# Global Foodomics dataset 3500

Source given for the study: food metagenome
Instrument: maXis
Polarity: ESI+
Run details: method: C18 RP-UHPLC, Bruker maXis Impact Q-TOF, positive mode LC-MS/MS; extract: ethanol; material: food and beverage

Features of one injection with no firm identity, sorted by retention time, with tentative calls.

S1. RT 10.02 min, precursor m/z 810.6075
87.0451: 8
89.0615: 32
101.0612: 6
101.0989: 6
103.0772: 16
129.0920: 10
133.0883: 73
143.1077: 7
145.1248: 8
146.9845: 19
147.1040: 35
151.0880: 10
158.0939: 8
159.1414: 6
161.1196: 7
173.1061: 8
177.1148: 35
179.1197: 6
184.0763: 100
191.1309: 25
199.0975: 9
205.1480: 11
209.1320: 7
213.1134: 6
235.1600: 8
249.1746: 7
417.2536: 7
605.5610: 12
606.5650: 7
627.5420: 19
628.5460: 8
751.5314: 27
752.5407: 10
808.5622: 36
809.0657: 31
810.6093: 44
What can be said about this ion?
Fragments with one fitting formula: 143.1077 C8H15O2+, 129.0920 C7H13O2+, 87.0451 C4H7O2+. Formula: undetermined. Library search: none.

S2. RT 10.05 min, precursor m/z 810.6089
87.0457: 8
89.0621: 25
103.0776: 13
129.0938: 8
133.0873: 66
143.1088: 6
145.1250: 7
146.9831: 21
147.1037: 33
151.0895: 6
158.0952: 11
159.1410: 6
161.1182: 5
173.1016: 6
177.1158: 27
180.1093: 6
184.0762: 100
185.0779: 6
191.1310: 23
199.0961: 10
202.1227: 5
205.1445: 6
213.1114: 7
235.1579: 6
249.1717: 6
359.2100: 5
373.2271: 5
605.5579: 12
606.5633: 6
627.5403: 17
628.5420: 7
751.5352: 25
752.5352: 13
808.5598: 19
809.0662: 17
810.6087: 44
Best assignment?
Precursor loses C3H9N to 751.5352. Fragments with one fitting formula: 161.1182 C8H17O3+. Formula: undetermined. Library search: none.

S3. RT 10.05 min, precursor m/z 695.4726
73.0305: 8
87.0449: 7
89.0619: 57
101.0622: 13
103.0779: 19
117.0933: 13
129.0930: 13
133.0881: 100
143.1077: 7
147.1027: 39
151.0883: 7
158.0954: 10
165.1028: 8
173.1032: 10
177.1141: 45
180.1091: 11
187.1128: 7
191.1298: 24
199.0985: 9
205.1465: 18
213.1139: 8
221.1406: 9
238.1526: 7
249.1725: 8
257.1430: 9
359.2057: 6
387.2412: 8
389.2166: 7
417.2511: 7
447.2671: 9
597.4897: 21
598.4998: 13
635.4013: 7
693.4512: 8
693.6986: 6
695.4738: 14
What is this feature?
Fragments with one fitting formula: 173.1032 C6H13N4O2+, 147.1027 C7H15O3+, 143.1077 C8H15O2+, 87.0449 C4H7O2+. Formula: undetermined. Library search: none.

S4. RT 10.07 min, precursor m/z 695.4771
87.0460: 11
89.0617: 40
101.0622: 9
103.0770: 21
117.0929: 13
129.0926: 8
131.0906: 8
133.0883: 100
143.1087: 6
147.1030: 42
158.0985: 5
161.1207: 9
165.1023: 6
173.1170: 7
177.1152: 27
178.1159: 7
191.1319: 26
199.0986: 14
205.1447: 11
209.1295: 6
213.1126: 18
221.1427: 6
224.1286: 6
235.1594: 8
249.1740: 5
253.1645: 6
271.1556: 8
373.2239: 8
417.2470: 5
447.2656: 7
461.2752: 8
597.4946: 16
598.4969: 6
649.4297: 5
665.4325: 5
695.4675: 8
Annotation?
Fragments with one fitting formula: 147.1030 C7H15O3+, 129.0926 C7H13O2+. Formula: undetermined. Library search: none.

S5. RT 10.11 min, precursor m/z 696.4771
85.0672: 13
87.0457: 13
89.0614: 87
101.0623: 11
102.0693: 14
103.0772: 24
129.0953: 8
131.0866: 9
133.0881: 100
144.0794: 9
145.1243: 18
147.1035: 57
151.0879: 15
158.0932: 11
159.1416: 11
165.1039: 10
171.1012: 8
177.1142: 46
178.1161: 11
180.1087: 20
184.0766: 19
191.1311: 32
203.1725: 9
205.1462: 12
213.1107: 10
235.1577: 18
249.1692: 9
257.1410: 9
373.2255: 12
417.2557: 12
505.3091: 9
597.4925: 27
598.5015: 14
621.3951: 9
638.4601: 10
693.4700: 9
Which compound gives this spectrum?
Precursor loses H3PO4 to 598.5015. Fragments with one fitting formula: 131.0866 C10H11+. Formula: undetermined. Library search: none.

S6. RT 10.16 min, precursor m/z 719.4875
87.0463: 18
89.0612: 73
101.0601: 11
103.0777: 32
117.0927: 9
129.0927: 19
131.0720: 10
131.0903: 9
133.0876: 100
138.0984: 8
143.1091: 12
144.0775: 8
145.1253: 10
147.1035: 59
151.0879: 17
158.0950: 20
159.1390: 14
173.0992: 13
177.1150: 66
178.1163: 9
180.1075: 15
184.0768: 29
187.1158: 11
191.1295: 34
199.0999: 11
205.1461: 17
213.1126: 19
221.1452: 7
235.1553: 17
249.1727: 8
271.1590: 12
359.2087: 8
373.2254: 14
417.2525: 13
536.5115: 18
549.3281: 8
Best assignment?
Best ion formula, uncertain: C40H72KO8+. This ion alone may not settle the call. Much of the strong signal is not assigned to this ion.

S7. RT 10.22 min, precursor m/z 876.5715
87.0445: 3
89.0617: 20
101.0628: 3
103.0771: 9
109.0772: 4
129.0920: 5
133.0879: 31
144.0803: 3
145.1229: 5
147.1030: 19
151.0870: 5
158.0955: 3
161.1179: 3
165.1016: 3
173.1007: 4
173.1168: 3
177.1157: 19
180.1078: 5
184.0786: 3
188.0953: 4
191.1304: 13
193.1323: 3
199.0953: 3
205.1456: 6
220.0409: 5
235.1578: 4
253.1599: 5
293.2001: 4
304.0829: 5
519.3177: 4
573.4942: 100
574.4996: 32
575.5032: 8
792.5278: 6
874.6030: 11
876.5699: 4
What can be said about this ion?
Fragments with one fitting formula: 147.1030 C7H15O3+, 129.0920 C7H13O2+. Formula: undetermined. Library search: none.

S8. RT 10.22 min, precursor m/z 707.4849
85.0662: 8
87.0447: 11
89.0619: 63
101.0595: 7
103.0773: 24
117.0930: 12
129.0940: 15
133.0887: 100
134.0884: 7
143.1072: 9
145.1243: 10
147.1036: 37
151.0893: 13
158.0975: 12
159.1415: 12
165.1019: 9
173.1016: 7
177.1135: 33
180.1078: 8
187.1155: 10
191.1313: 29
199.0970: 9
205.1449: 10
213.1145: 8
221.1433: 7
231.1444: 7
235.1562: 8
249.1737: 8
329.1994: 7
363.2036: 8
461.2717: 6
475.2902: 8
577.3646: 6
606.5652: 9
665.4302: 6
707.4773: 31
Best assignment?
Best ion formula, uncertain: C39H72KO8+. This ion alone may not settle the call. Much of the strong signal is not assigned to this ion.
